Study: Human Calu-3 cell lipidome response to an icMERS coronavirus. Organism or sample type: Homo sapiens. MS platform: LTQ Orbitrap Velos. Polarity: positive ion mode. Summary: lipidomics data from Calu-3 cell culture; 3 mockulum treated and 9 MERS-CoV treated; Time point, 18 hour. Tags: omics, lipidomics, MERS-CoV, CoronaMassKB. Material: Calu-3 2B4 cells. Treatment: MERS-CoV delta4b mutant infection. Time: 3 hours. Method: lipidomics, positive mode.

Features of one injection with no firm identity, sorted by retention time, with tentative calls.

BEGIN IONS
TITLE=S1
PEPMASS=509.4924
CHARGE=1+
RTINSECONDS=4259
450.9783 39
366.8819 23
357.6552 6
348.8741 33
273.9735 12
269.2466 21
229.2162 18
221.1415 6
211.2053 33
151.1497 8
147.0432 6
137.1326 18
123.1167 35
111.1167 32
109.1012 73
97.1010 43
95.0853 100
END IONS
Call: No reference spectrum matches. Formula candidates: C33H65O3+ 0.85. The first would be C33H64O3 as [M+H]+. Low-mass fragments fit 137.1326 C10H17+, 123.1167 C9H15+, 111.1167 C8H15+, 109.1012 C8H13+, 97.1010 C7H13+, 95.0853 C7H11+.

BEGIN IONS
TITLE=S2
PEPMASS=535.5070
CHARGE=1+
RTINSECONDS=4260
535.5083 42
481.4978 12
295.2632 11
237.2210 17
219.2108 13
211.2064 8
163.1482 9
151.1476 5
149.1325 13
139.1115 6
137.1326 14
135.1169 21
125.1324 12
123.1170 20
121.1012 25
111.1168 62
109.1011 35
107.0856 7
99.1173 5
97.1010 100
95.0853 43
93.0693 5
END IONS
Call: Ion formula probably C35H67O3+.

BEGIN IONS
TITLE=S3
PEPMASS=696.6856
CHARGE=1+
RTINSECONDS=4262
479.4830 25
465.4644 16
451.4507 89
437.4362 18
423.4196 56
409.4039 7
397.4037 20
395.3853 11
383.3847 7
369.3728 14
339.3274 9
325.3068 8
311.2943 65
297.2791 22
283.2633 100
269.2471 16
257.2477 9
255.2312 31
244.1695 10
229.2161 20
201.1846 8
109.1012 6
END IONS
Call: Tentatively dinonadecan-9-yl hexanedioate, CCCCCCCCCCC(CCCCCCCC)OC(=O)CCCCC(=O)OC(CCCCCCCC)CCCCCCCCCC or a related isomer (C44H86O4, [M+NH4]+).

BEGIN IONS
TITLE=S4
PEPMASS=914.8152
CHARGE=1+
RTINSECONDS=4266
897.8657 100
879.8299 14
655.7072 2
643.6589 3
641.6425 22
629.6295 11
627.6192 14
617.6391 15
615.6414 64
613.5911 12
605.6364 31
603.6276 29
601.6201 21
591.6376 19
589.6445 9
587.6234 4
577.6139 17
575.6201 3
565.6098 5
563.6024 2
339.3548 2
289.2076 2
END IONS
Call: Ion formula probably C58H108NO6+.

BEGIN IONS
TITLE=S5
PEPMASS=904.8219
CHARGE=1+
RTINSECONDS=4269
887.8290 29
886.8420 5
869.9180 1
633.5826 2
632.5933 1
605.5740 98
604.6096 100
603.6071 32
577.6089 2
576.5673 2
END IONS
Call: Ion formula probably C57H108NO6+. The selected precursor is its M+2 isotope peak.

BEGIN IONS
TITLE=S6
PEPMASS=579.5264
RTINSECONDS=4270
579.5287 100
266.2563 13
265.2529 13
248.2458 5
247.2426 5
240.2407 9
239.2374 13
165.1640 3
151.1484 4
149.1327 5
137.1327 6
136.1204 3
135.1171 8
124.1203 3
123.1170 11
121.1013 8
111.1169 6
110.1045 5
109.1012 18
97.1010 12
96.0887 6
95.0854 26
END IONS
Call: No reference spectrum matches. No formula scored well. Low-mass fragments fit 137.1327 C10H17+, 135.1171 C10H15+, 123.1170 C9H15+, 121.1013 C9H13+, 111.1169 C8H15+, 109.1012 C8H13+, 97.1010 C7H13+, 95.0854 C7H11+.

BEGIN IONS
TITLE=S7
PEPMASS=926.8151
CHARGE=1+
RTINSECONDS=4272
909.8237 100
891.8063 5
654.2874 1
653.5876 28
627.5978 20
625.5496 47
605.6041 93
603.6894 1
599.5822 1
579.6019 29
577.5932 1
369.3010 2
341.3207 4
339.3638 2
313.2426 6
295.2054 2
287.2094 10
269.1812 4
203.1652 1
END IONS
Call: Ion formula C59H108NO6+; adduct and structure open. This scan alone may not settle the call.

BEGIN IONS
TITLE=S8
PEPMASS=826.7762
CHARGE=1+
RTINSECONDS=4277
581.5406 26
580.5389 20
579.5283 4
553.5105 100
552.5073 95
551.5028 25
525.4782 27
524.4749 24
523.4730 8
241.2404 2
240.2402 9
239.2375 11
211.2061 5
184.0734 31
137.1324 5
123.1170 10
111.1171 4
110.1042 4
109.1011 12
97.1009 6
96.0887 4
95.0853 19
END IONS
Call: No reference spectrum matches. No formula scored well. Low-mass fragments fit 123.1170 C9H15+, 109.1011 C8H13+, 97.1009 C7H13+, 95.0853 C7H11+.
